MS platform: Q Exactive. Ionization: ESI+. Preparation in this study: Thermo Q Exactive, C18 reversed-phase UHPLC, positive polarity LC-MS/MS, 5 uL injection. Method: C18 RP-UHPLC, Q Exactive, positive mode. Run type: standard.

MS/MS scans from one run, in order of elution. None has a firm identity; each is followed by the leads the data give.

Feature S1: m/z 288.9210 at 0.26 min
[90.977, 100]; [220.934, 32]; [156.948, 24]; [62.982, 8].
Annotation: Reads as inorganic or metal-containing ion.

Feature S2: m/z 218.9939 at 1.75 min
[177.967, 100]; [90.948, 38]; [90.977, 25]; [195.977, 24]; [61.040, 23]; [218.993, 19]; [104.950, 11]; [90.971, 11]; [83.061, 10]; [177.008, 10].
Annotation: Reads as inorganic or metal-containing ion.

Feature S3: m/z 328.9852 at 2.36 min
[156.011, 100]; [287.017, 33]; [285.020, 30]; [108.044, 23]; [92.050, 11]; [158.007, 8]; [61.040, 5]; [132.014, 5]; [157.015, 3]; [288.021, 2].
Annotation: No confident formula. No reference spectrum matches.

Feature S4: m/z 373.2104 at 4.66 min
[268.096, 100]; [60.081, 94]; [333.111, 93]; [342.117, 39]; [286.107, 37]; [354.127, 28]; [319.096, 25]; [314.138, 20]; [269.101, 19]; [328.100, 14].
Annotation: Mass differences fit C3H9N to 314.138. No confident formula. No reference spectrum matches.

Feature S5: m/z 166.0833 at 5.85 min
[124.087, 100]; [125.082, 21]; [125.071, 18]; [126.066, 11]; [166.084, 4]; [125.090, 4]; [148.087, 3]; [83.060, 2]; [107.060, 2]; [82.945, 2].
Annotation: No confident formula. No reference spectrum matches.
